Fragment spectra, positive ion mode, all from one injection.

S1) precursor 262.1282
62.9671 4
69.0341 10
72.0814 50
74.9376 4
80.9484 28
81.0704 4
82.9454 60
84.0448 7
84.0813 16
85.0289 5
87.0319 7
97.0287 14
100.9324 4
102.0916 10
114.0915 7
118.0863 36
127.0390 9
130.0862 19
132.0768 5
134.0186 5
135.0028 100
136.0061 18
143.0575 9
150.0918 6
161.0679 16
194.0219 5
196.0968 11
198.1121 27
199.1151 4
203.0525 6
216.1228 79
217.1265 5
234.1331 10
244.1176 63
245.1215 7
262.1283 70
Tentative composition C11H20NO6+. It comes off at 0.3 min.
Possible structures for C11H21NO7 [M+H-H2O]+ (probability): N-(1-Deoxy-1-fructosyl)valine, CC(C)C(NCC1(O)OC(CO)C(O)C1O)C(=O)O (18%); CC(C)C(NCC(=O)C(O)C(O)C(O)CO)C(=O)O (6%); other (76%)
Peak formulas, by exact mass: 69.0341 C4H5O+; 72.0814 C4H10N+; 81.0704 C6H9+; 84.0448 C4H6NO+; 84.0813 C5H10N+; 85.0289 C4H5O2+; 97.0287 C5H5O2+; 102.0916 C5H12NO+; 114.0915 C6H12NO+; 118.0863 C5H12NO2+; 127.0390 C6H7O3+; 130.0862 C6H12NO2+; 150.0918 C9H12NO+; 196.0968 C10H14NO3+ (loss of CH6O3); 198.1121 C10H16NO3+ (loss of CH2O2 + H2O); 216.1228 C10H18NO4+ (loss of CH2O2); 234.1331 C10H20NO5+ (loss of CO); 244.1176 C11H18NO5+ (loss of H2O); 262.1283 precursor

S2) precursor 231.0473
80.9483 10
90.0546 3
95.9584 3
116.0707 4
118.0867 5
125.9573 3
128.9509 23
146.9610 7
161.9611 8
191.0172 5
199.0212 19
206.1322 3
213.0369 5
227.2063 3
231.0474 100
Tentative composition C7H12NaO7+. This scan alone may not settle the call. It comes off at 0.3 min.

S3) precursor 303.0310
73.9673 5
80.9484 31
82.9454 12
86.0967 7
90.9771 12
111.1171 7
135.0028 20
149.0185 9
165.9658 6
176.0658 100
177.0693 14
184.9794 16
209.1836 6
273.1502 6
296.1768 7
By mass alone: 86.0967 C5H12N+. It comes off at 0.4 min.

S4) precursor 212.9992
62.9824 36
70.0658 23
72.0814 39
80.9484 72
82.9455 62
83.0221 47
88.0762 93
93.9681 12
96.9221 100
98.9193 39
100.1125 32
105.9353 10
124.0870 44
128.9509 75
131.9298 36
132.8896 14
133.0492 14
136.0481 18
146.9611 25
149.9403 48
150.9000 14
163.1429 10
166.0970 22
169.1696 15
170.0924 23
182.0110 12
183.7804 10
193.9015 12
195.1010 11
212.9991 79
Reads as inorganic or metal-containing ion. It comes off at 0.3 min.

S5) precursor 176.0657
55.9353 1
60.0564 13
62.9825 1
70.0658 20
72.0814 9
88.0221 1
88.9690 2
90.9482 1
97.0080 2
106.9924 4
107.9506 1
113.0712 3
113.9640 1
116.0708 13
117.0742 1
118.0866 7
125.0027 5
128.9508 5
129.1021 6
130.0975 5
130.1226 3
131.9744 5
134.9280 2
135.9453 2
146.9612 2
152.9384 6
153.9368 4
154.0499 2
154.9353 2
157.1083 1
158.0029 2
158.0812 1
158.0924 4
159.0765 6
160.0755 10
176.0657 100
By mass alone: 113.0712 C5H9N2O+. It comes off at 0.4 min.

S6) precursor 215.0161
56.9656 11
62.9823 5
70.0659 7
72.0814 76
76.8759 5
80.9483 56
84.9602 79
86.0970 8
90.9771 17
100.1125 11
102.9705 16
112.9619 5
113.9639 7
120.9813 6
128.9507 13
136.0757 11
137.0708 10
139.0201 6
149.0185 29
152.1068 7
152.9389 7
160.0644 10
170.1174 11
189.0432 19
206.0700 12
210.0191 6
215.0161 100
Tentative composition C6H8NaO7+. This scan alone may not settle the call. Some main peaks are unassigned, so the spectrum may be mixed. It comes off at 0.3 min.

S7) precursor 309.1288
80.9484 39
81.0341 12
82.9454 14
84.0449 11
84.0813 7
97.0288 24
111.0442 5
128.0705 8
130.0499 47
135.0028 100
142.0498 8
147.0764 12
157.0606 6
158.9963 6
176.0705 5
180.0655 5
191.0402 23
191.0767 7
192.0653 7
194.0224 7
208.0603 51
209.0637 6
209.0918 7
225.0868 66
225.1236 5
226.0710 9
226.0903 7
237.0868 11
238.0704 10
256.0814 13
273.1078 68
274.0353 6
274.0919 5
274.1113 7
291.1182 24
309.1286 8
C11H21N2O8+; most likely C11H20N2O8 as [M+H]+. No structure assigned. It comes off at 0.3 min.
Possible structures for C11H20N2O8 [M+H]+ (probability): NC(=O)CCC(NCC(=O)C(O)C(O)C(O)CO)C(=O)O (23%); other (77%)
Peak formulas, by exact mass: 81.0341 C5H5O+; 84.0449 C4H6NO+; 84.0813 C5H10N+; 97.0288 C5H5O2+; 111.0442 C6H7O2+; 128.0705 C6H10NO2+; 130.0499 C5H8NO3+; 142.0498 C6H8NO3+; 147.0764 C5H11N2O3+; 157.0606 C6H9N2O3+; 176.0705 C10H10NO2+; 180.0655 C9H10NO3+; 192.0653 C10H10NO3+; 208.0603 C10H10NO4+; 209.0918 C10H13N2O3+; 225.0868 C10H13N2O4+ (loss of CH8O4); 226.0710 C10H12NO5+ (loss of CH9NO3); 237.0868 C11H13N2O4+ (loss of H8O4); 238.0704 C11H12NO5+ (loss of H9NO3); 256.0814 C11H14NO6+ (loss of 2 H2O + NH3); 273.1078 C11H17N2O6+ (loss of 2 H2O); 274.0919 C11H16NO7+ (loss of H2O + NH3); 291.1182 C11H19N2O7+ (loss of H2O); 309.1286 precursor

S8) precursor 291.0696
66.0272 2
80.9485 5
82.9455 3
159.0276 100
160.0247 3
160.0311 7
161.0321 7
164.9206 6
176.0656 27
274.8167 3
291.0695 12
Likely Inosine, O=c1nc[nH]c2c1ncn2C1OC(CO)C(O)C1O (C10H12N4O5, [M+Na]+). Class: Purine nucleosides. It comes off at 0.4 min.
Possible structures for C10H12N4O5 [M+Na]+ (probability): Inosine, O=c1nc[nH]c2c1ncn2C1OC(CO)C(O)C1O (83%); Allopurinol riboside, OCC1OC(n2ncc3c(O)ncnc32)C(O)C1O (3%); other (14%)
Peak formulas, by exact mass: 159.0276 C5H4N4NaO+; 291.0695 precursor

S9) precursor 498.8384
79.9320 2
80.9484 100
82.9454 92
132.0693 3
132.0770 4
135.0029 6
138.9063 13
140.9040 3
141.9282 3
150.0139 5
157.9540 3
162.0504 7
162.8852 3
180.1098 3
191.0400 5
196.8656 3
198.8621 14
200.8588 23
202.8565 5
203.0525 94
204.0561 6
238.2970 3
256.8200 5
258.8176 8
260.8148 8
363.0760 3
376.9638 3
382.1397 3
Reads as inorganic or metal-containing ion. It comes off at 0.3 min.

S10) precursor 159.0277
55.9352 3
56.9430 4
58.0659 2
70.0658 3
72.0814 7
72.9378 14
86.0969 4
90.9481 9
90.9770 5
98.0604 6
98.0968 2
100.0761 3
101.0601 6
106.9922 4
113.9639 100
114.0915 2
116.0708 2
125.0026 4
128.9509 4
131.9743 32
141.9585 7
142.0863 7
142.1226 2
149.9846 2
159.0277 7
Reads as inorganic or metal-containing ion. This scan alone may not settle the call. It comes off at 0.3 min.

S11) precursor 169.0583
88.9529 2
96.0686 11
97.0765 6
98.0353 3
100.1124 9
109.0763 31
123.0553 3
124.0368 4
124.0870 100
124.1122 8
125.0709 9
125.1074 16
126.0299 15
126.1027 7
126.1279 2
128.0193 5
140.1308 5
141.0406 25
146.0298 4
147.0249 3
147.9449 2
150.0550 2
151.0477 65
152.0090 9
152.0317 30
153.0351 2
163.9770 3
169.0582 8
Ion formula C5H10N2NaO3+; adduct and structure open. It comes off at 0.3 min.

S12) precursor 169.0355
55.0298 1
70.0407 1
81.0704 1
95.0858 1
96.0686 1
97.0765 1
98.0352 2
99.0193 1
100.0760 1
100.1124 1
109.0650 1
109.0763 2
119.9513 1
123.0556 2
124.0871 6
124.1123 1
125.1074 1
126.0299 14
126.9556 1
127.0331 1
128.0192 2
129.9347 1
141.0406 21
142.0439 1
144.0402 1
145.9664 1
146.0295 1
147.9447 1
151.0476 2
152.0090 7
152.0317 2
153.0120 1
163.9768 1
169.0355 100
Likely Uric acid, O=c1[nH]c(=O)c2[nH]c(O)nc2[nH]1 (C5H4N4O3, [M+H]+). Class: Imidazopyrimidines. It comes off at 0.3 min.
Possible structures for C5H4N4O3 [M+H]+ (probability): Uric acid, O=c1[nH]c(=O)c2[nH]c(O)nc2[nH]1 (79%); 2,4-dihydro-1H-pyrazolo[4,3-d]pyrimidine-3,5,7-trione, O=c1[nH]c(=O)c2[nH][nH]c(=O)c2[nH]1 (5%); other (16%)
Peak formulas, by exact mass: 98.0352 C3H4N3O+ (loss of C2HNO2); 99.0193 C3H3N2O2+ (loss of C2H2N2O); 126.0299 C4H4N3O2+ (loss of HNCO); 141.0406 C4H5N4O2+ (loss of CO); 169.0355 precursor

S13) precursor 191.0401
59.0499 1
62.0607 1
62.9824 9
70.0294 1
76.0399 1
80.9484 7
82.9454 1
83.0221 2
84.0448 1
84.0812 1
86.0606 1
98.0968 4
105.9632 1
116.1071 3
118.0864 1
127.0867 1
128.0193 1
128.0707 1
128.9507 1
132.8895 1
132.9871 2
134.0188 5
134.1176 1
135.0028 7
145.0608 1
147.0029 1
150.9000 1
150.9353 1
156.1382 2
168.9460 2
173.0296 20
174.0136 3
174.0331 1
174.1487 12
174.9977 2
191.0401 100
Neutral losses: NH3 to 174.0136, H2O to 173.0296. It comes off at 0.3 min.

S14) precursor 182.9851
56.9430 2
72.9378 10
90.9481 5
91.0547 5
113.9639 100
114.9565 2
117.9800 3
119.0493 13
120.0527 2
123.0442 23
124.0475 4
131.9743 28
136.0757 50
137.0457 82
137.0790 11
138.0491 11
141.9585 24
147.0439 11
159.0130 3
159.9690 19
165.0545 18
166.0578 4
Reads as iron adduct ion (FeC5H7N2O2+). It comes off at 0.3 min.

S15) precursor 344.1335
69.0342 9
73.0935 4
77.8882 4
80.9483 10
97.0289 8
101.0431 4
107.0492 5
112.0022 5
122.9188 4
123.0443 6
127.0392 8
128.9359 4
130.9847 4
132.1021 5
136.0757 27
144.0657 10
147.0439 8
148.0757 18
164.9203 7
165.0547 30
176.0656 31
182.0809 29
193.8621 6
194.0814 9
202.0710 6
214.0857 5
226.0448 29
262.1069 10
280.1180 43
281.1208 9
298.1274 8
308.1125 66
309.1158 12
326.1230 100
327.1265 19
Likely N-Fructosyl tyrosine, O=C(O)C(Cc1ccc(O)cc1)NCC1(O)OC(CO)C(O)C1O or a close isomer (C15H21NO8, [M+H]+). It comes off at 0.4 min.
Possible structures for C15H21NO8 [M+H]+ (probability): N-(1-deoxy-fructopyranos-1-yl)-tyrosine betaine, O=C(O)C(Cc1ccc(O)cc1)NCC1(O)OCC(O)C(O)C1O (15%); N-Fructosyl tyrosine, O=C(O)C(Cc1ccc(O)cc1)NCC1(O)OC(CO)C(O)C1O (11%); O=C(O)C(Cc1ccc(O)cc1)NCC(=O)C(O)C(O)C(O)CO (3%); other (71%)
Peak formulas, by exact mass: 69.0342 C4H5O+; 97.0289 C5H5O2+; 107.0492 C7H7O+; 112.0022 C4H2NO3+; 123.0443 C7H7O2+; 127.0392 C6H7O3+; 132.1021 C6H14NO2+; 136.0757 C8H10NO+; 144.0657 C6H10NO3+; 147.0439 C9H7O2+; 148.0757 C9H10NO+; 165.0547 C9H9O3+; 182.0809 C9H12NO3+; 194.0814 C10H12NO3+; 202.0710 C8H12NO5+; 214.0857 C13H12NO2+; 262.1069 C14H16NO4+ (loss of CH6O4); 280.1180 C14H18NO5+ (loss of CH2O2 + H2O); 308.1125 C15H18NO6+ (loss of 2 H2O); 326.1230 C15H20NO7+ (loss of H2O)

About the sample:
Organism or sample type: Homo sapiens
Instrument: Q Exactive
Material: blood plasma
Data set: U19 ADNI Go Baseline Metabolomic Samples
